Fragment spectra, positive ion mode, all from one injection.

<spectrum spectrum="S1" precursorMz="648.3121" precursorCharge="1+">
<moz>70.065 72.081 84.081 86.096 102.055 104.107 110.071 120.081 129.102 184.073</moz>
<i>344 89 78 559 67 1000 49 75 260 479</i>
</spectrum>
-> Low-mass fragments fit 129.102 C6H13N2O+, 120.081 C8H10N+, 104.107 C5H14NO+, 102.055 C4H8NO2+, 86.096 C5H12N+, 84.081 C5H10N+, 72.081 C4H10N+, 70.065 C4H8N+. No formula scored well. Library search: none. It comes off at 3.3 min.

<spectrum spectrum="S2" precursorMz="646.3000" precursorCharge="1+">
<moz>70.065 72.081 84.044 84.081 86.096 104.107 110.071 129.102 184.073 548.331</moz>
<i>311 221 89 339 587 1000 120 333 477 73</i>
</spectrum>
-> Low-mass fragments fit 129.102 C6H13N2O+, 110.071 C5H8N3+, 104.107 C5H14NO+, 86.096 C5H12N+, 84.081 C5H10N+, 84.044 C4H6NO+, 72.081 C4H10N+, 70.065 C4H8N+. No formula scored well. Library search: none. It comes off at 3.4 min.

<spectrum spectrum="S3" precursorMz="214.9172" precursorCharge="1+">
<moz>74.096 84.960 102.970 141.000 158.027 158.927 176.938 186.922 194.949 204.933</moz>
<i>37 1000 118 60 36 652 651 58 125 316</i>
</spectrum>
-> Reads as inorganic or metal-containing ion. Estimated probability 0.80. It comes off at 3.4 min.

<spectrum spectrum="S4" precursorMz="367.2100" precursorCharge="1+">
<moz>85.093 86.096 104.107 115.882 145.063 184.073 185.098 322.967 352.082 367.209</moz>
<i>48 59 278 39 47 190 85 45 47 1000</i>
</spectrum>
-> Low-mass fragments fit 104.107 C5H14NO+, 86.096 C5H12N+. No formula scored well. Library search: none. It comes off at 3.4 min.

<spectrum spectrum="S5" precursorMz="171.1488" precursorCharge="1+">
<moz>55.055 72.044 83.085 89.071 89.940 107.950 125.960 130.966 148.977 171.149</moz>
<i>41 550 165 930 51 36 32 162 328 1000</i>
<ion>"C4H7+" "C3H6NO+ (loss of C6H13N)" "C6H11+ (loss of C3H8N2O)" "C3H9N2O+ (loss of C6H10)" "" "" "" "" "" "C9H19N2O+ (precursor)"</ion>
</spectrum>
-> Ion C9H19N2O+, likely [M+H]+ of C9H18N2O; structure open. Estimated probability 0.87. It comes off at 3.5 min.
Possible structures for C9H18N2O [M+H]+ (probability): 3-Cyclohexyl-1,1-dimethylurea, CN(C)C(=O)NC1CCCCC1 (0.49); none of these (0.51)

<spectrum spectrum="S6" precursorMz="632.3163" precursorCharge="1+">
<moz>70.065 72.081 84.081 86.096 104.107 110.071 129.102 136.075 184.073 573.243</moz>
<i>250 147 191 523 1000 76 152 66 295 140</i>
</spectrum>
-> Precursor loses C3H9N to 573.243. Low-mass fragments fit 136.075 C8H10NO+, 129.102 C6H13N2O+, 110.071 C5H8N3+, 104.107 C5H14NO+, 86.096 C5H12N+, 84.081 C5H10N+, 72.081 C4H10N+, 70.065 C4H8N+. Candidate ion formulas, none certain: C32H46N3O10+ 0.13. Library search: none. It comes off at 3.5 min.

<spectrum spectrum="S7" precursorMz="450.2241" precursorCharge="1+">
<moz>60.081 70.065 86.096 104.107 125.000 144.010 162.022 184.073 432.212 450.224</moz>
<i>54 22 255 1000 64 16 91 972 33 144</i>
<ion>"C3H10N+" "" "C5H12N+" "C5H14NO+" "C2H6O4P+" "" "" "C5H15NO4P+" "" "C20H37NO8P+ (precursor)"</ion>
</spectrum>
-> Tentative composition C20H37NO8P+. This ion alone may not settle the call. Estimated probability 0.75. It comes off at 3.5 min.

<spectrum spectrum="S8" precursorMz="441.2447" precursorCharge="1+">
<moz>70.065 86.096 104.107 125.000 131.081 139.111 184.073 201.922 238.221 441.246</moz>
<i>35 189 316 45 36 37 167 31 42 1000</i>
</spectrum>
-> A weak lead: PC 11:0, C19H38NO8P, [M+H]+. The selected precursor is its M+1 isotope peak. Estimated probability 0.63. It comes off at 3.5 min.

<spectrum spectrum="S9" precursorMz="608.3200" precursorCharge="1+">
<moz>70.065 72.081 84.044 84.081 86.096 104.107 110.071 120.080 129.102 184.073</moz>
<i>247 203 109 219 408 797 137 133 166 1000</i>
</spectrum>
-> Low-mass fragments fit 129.102 C6H13N2O+, 120.080 C8H10N+, 110.071 C5H8N3+, 104.107 C5H14NO+, 86.096 C5H12N+, 84.081 C5H10N+, 84.044 C4H6NO+, 72.081 C4H10N+, 70.065 C4H8N+. No formula scored well. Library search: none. It comes off at 3.6 min.

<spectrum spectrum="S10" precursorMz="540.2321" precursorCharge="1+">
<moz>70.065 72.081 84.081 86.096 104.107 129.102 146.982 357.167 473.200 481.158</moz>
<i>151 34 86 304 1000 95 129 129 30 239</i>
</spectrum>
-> Precursor loses C3H9N to 481.158. Low-mass fragments fit 129.102 C6H13N2O+, 104.107 C5H14NO+, 86.096 C5H12N+, 84.081 C5H10N+, 70.065 C4H8N+. Candidate ion formulas, none certain: C28H34N3O8+ 0.38. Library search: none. It comes off at 3.6 min.

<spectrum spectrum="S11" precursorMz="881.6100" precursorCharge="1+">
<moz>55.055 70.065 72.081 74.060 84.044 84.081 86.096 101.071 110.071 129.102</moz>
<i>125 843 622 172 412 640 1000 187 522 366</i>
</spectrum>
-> Low-mass fragments fit 129.102 C6H13N2O+, 110.071 C5H8N3+, 101.071 C4H9N2O+, 86.096 C5H12N+, 84.081 C5H10N+, 84.044 C4H6NO+, 74.060 C3H8NO+, 72.081 C4H10N+, 70.065 C4H8N+, 55.055 C4H7+. No formula scored well. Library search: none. It comes off at 3.6 min.

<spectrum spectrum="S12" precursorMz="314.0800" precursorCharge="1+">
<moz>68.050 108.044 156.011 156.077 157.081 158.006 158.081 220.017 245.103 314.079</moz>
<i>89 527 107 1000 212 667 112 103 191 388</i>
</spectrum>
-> Low-mass fragments fit 158.081 C7H12NO3+, 156.077 C6H10N3O2+, 108.044 C6H6NO+, 68.050 C4H6N+. No formula scored well. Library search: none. It comes off at 3.6 min.

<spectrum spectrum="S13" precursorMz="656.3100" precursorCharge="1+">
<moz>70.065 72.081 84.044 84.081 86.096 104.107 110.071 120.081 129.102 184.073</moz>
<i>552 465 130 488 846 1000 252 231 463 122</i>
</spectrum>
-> Low-mass fragments fit 129.102 C6H13N2O+, 120.081 C8H10N+, 110.071 C5H8N3+, 104.107 C5H14NO+, 86.096 C5H12N+, 84.081 C5H10N+, 84.044 C4H6NO+, 72.081 C4H10N+, 70.065 C4H8N+. Candidate ion formulas, none certain: C41H42N3O5+ 0.12. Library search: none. It comes off at 3.6 min.

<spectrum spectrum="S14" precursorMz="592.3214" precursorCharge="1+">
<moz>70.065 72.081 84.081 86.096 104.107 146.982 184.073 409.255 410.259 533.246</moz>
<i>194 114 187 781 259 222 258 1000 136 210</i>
<ion>"C4H8N+" "C4H10N+" "C5H10N+" "C5H12N+" "C5H14NO+" "C2H5NaO4P+" "" "C21H38NaO6+" "" "C23H43NaO10P+ (loss of C3H9N)"</ion>
</spectrum>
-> A weak lead: LPC 18:1;O3, C26H52NO10P, [M+Na]+. A better scan would help confirm this. Estimated probability 0.65. It comes off at 3.6 min.

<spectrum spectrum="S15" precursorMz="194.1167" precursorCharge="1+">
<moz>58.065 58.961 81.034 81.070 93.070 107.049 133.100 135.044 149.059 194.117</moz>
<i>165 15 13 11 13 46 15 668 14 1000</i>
<ion>"C3H8N+" "" "" "" "" "C7H7O+ (loss of C4H9NO)" "" "C8H7O2+ (loss of C3H9N)" "" "C11H16NO2+ (precursor)"</ion>
</spectrum>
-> Tentatively (4-carboxyphenyl)methyl-trimethylazanium, C[N+](C)(C)Cc1ccc(C(=O)O)cc1 (C11H16NO2, [M]+). Estimated probability 0.57. It comes off at 3.7 min.
Possible structures for C11H16NO2 [M]+ (probability): (4-carboxyphenyl)methyl-trimethylazanium, C[N+](C)(C)Cc1ccc(C(=O)O)cc1 (0.57); (3-carboxyphenyl)methyl-trimethylazanium, C[N+](C)(C)Cc1cccc(C(=O)O)c1 (0.06); none of these (0.37)

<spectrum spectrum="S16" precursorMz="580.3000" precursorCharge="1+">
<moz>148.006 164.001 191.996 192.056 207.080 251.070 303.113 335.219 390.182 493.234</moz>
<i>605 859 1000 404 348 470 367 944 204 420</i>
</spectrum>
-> No formula scored well. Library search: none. It comes off at 3.7 min.

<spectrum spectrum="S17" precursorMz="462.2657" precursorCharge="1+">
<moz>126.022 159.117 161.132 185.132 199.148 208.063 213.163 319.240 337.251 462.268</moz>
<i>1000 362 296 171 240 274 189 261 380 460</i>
<ion>"C2H8NO3S+" "C12H15+" "C12H17+" "C14H17+" "C15H19+" "C7H14NO4S+" "C16H21+" "C24H31+" "C24H33O+" "C26H40NO4S+ (precursor)"</ion>
</spectrum>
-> Tentative composition C26H40NO4S+. Estimated probability 0.64. It comes off at 3.7 min.

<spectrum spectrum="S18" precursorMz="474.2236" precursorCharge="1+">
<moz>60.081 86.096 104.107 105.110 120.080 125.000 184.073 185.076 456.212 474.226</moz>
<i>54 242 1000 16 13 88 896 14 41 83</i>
<ion>"C3H10N+" "C5H12N+" "C5H14NO+" "" "" "C2H6O4P+" "C5H15NO4P+" "" "C22H35NO7P+ (loss of H2O)" "C22H37NO8P+ (precursor)"</ion>
</spectrum>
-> Tentative composition C22H37NO8P+. Estimated probability 0.73. It comes off at 3.7 min.
Possible structures for C22H37NO8P [M+H]+ (probability): CCC=CC=CC(=O)OCC(COP(=O)(O)OCC[N+](C)(C)C)OC(=O)C=CC=CCC (0.36); none of these (0.64)

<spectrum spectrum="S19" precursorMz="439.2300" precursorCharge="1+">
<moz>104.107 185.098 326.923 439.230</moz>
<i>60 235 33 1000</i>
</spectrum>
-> Tentative composition C21H36NaO8+. A better scan would help confirm this. It comes off at 3.8 min.

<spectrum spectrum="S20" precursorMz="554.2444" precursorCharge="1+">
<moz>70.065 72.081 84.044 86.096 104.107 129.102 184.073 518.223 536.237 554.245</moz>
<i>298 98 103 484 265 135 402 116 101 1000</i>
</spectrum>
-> Precursor loses 2 H2O to 518.223. Low-mass fragments fit 129.102 C6H13N2O+, 104.107 C5H14NO+, 86.096 C5H12N+, 84.044 C4H6NO+, 72.081 C4H10N+, 70.065 C4H8N+. Candidate ion formulas, none certain: C24H36N5O10+ 0.16. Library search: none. It comes off at 3.8 min.

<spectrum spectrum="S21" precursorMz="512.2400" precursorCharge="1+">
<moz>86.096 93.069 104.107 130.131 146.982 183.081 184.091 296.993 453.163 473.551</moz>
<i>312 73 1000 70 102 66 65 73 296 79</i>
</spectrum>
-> Low-mass fragments fit 104.107 C5H14NO+, 93.069 C7H9+, 86.096 C5H12N+. No formula scored well. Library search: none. It comes off at 3.9 min.

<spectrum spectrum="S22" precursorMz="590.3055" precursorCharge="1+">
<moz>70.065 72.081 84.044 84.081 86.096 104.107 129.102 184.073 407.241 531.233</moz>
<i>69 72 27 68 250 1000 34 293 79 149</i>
<ion>"C4H8N+" "C4H10N+" "" "C5H10N+" "C5H12N+" "C5H14NO+" "" "C5H15NO4P+" "C23H35O6+" "C25H40O10P+ (loss of C3H9N)"</ion>
</spectrum>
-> Tentative composition C28H49NO10P+. A better scan would help confirm this. Estimated probability 0.53. It comes off at 3.9 min.

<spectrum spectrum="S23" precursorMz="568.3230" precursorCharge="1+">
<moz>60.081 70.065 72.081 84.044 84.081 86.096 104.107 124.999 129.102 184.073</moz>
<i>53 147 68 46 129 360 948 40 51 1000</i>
<ion>"C3H10N+" "C4H8N+" "C4H10N+" "C4H6NO+" "C5H10N+" "C5H12N+" "C5H14NO+" "" "" "C5H15NO4P+"</ion>
</spectrum>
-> A weak lead: PC 18:1;O2, C26H50NO10P, [M+H]+. Estimated probability 0.82. It comes off at 3.9 min.

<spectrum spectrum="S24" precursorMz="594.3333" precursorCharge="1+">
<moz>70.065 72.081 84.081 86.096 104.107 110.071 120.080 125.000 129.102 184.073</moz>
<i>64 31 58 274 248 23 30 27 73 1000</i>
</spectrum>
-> Low-mass fragments fit 129.102 C6H13N2O+, 104.107 C5H14NO+, 86.096 C5H12N+, 84.081 C5H10N+, 70.065 C4H8N+. No formula scored well. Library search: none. It comes off at 3.9 min.

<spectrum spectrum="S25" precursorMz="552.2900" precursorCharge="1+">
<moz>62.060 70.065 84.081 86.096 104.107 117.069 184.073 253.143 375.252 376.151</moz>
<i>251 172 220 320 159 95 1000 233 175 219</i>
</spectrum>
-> Low-mass fragments fit 117.069 C9H9+, 104.107 C5H14NO+, 86.096 C5H12N+, 84.081 C5H10N+, 70.065 C4H8N+, 62.060 C2H8NO+. Candidate ion formulas, none certain: C27H42N3O9+ 0.11; C25H47NO10P+ 0.09. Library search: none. It comes off at 4.0 min.

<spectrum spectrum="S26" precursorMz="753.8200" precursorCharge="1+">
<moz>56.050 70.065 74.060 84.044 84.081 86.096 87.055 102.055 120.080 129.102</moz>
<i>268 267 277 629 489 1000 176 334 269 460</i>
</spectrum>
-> Low-mass fragments fit 129.102 C6H13N2O+, 120.080 C8H10N+, 102.055 C4H8NO2+, 87.055 C3H7N2O+, 86.096 C5H12N+, 84.081 C5H10N+, 84.044 C4H6NO+, 74.060 C3H8NO+, 70.065 C4H8N+, 56.050 C3H6N+. No formula scored well. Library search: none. It comes off at 4.0 min.

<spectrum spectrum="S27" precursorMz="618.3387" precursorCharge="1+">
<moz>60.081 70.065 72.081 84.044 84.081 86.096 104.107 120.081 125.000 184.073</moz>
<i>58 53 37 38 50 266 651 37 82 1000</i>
<ion>"C3H10N+" "C4H8N+" "" "" "C5H10N+" "C5H12N+" "C5H14NO+" "" "C2H6O4P+" "C5H15NO4P+"</ion>
</spectrum>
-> A weak lead: PC 22:4;O2, C30H52NO10P, [M+H]+. A better scan would help confirm this. Estimated probability 0.54. It comes off at 4.0 min.

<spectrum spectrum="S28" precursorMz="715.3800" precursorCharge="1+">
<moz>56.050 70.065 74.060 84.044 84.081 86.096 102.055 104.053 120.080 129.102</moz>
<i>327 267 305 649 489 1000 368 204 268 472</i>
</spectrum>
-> Low-mass fragments fit 129.102 C6H13N2O+, 120.080 C8H10N+, 102.055 C4H8NO2+, 86.096 C5H12N+, 84.081 C5H10N+, 84.044 C4H6NO+, 74.060 C3H8NO+, 70.065 C4H8N+, 56.050 C3H6N+. No formula scored well. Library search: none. It comes off at 4.0 min.

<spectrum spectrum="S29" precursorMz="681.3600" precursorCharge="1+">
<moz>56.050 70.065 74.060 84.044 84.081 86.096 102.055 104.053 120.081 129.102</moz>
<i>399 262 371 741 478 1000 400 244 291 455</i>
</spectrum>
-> Low-mass fragments fit 129.102 C6H13N2O+, 120.081 C8H10N+, 102.055 C4H8NO2+, 86.096 C5H12N+, 84.081 C5H10N+, 84.044 C4H6NO+, 74.060 C3H8NO+, 70.065 C4H8N+, 56.050 C3H6N+. No formula scored well. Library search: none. It comes off at 4.1 min.

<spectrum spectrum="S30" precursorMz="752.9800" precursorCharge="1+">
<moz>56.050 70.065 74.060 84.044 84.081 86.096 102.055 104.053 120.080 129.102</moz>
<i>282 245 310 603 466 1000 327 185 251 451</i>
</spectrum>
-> Low-mass fragments fit 129.102 C6H13N2O+, 120.080 C8H10N+, 102.055 C4H8NO2+, 86.096 C5H12N+, 84.081 C5H10N+, 84.044 C4H6NO+, 74.060 C3H8NO+, 70.065 C4H8N+, 56.050 C3H6N+. No formula scored well. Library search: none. It comes off at 4.1 min.

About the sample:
Species: Mus musculus
Mass spectrometer: Q Exactive
Preparation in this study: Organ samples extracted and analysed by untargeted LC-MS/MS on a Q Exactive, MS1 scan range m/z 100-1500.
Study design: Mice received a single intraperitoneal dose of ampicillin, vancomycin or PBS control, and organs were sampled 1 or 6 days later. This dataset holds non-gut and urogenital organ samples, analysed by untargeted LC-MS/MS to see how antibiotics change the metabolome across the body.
Sex: female
Dataset: ABX 3D Mouse Plates 22-28
Accession: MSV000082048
